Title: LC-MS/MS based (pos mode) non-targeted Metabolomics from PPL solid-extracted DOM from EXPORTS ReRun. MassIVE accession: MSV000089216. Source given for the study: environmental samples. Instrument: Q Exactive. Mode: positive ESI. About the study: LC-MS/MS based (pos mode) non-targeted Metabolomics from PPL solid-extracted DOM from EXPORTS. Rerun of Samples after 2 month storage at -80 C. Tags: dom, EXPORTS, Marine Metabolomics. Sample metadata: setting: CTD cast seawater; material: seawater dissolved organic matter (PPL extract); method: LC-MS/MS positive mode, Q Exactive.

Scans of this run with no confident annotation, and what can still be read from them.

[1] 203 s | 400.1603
strong (>30%): 74.0971 [C4H12N+]
medium (5-30%): 365.1221 338.2148 211.1521 210.1490 [C12H20NO2+] 183.1569 182.1536 [C11H20NO+] 128.0702 [C6H10NO2+] 100.1124 [C6H14N+] 57.0706 [C4H9+]
weak (<5%): 355.2404 347.1119 337.1271 319.1190 301.1069 256.1726 111.0442 101.1161
-> Best ion formula, uncertain: C18H26NO9+. This scan alone may not settle the call. Confidence 0.71.

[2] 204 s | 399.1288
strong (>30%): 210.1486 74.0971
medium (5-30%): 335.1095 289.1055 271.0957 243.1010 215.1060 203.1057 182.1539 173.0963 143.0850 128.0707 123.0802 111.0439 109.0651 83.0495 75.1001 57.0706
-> Best ion formula, uncertain: C18H23O10+. This scan alone may not settle the call. Some main peaks are unassigned, so the spectrum may be mixed.

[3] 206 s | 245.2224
strong (>30%): 74.0970 [C4H12N+]
medium (5-30%): 227.1065 217.1224 217.0856 203.0710 199.1112 199.0744 185.1324 185.0960 173.0960 171.1170 171.0805 161.0961 157.1009 145.1012 143.0858 129.0702 57.0706 [C4H9+]
-> Best ion formula, uncertain: C13H29N2O2+. This scan alone may not settle the call. Confidence 0.80.

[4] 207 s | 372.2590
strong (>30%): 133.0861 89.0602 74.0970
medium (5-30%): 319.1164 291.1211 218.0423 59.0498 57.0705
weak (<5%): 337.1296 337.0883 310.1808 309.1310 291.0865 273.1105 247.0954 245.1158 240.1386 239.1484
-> Small ions: 133.0861 C6H13O3+, 89.0602 C4H9O2+, 74.0970 C4H12N+, 59.0498 C3H7O+, 57.0705 C4H9+. Possible markers: 133.0861 (polyethylene glycol unit), 89.0602 (polyethylene glycol unit). No formula scored well. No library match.

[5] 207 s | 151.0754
strong (>30%): 151.0754 [precursor] 133.0649 [C9H9O+] 128.0195 109.0651 [C7H9O+] 105.0703 [C8H9+] 95.0860 [C7H11+]
medium (5-30%): 146.0299 123.0806 [C8H11O+] 118.0351 107.0857 [C8H11+] 105.0036 100.0247 92.0580 86.9931 82.0142 81.0704 [C6H9+] 79.0550 [C6H7+] 67.0549 [C5H7+]
-> The ion is C9H11O2+. Confidence 1.00.

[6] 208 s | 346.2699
strong (>30%): 256.1544 224.1283 114.0917 [C6H12NO+] 74.0970 [C4H12N+]
medium (5-30%): 273.1807 228.1597 [C12H22NO3+] 206.1177 178.1227 [C11H16NO+] 146.1179 [C7H16NO2+] 129.0911 [C7H13O2+] 128.0710 [C6H10NO2+] 100.0760 [C5H10NO+] 96.0813 [C6H10N+] 69.0705 [C5H9+] 57.0706 [C4H9+]
weak (<5%): 282.0518 180.1385 111.0446
-> Best ion formula, uncertain: C17H36N3O4+. This scan alone may not settle the call. Confidence 0.82.

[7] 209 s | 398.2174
strong (>30%): 74.0970 [C4H12N+]
medium (5-30%): 308.1965 280.2007 223.1439 195.1494 58.0658 [C3H8N+] 57.0706 [C4H9+]
weak (<5%): 380.1361 363.1461 363.1029 345.1360 335.1132 317.1385 317.0996 229.1227 199.1125 187.0759 149.0597
-> Best ion formula, uncertain: C20H32NO7+. Confidence 0.84.

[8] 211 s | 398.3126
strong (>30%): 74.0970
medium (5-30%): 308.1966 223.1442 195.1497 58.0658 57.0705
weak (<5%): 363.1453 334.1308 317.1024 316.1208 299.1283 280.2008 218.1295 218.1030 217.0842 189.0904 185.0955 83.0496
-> Small ions: 74.0970 C4H12N+, 57.0705 C4H9+. No formula scored well. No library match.

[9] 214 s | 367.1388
strong (>30%): 367.1421 [precursor] 349.1306 303.1240 [C17H19O5+] 285.1112 257.1174 [C16H17O3+] 243.1022 [C15H15O3+] 217.8048 215.1063 [C14H15O2+] 201.0905 173.0966 [C12H13O+] 74.0971
medium (5-30%): 321.1325 275.1290 [C16H19O4+] 229.0863 [C14H13O3+] 213.1273 [C15H17O+] 203.1067 [C13H15O2+] 187.1121 [C13H15O+] 159.0804 [C11H11O+]
-> Ion C18H23O8+, likely [M+H]+ of C18H22O8; structure open. Confidence 0.93.

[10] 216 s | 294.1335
strong (>30%): 294.1335 [precursor] 276.1223 258.1123 [C15H16NO3+] 150.0912 [C9H12NO+]
medium (5-30%): 276.1563 248.1275 248.0944 234.1125 [C13H16NO3+] 230.1178 [C14H16NO2+] 202.1223 [C13H16NO+] 188.1063 139.0388 [C7H7O3+] 138.0914 [C8H12NO+] 115.0756 [C6H11O2+] 111.0441 [C6H7O2+] 83.0495 [C5H7O+] 74.0970 [C4H12N+] 59.0498 [C3H7O+]
-> Ion C15H20NO5+, likely [M+H]+ of C15H19NO5; structure open. Confidence 0.81.

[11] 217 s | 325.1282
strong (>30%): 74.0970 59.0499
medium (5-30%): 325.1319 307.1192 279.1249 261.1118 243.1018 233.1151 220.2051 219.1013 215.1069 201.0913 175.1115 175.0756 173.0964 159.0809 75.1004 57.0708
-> Ion C16H21O7+, likely [M+H]+ of C16H20O7; structure open. Some main peaks are unassigned, so the spectrum may be mixed.

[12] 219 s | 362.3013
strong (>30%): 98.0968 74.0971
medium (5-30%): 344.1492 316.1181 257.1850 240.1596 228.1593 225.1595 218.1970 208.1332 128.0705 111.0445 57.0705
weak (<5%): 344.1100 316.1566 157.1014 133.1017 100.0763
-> Small ions: 111.0445 C6H7O2+, 98.0968 C6H12N+, 74.0971 C4H12N+, 57.0705 C4H9+. Candidate ion formulas, none certain: C18H40N3O4+, score 0.26. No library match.

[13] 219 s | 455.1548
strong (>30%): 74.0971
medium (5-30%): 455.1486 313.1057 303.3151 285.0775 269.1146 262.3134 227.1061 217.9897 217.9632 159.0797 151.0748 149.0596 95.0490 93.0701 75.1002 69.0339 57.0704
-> Small ions: 95.0490 C6H7O+, 93.0701 C7H9+, 74.0971 C4H12N+, 69.0339 C4H5O+, 57.0704 C4H9+. No formula scored well. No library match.

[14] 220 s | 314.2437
strong (>30%): 210.1492 [C12H20NO2+] 170.1539 [C10H20NO+] 100.1125 [C6H14N+] 74.0971 [C4H12N+]
medium (5-30%): 303.3202 297.2165 279.1243 268.1403 264.0888 236.0931 228.1597 [C12H22NO3+] 227.1740 222.1148 192.1006 187.1805 [C10H23N2O+] 152.0703 [C8H10NO2+] 111.0441 [C6H7O2+] 100.0762 [C5H10NO+]
-> Ion C16H32N3O3+, likely [M+H]+ of C16H31N3O3; structure open. Confidence 0.85.

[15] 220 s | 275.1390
strong (>30%): 162.0914 [C10H12NO+] 105.0339 [C7H5O+] 58.0658 [C3H8N+]
medium (5-30%): 275.1356 229.1214 190.0864 [C11H12NO2+]
weak (<5%): 229.0834 215.1078 201.1278 201.0901 187.1115 183.1176 173.0961 159.1172 159.0808 157.1016 145.1013 131.0857
-> Best ion formula, uncertain: C15H19N2O3+. This ion alone may not settle the call. Confidence 0.62.
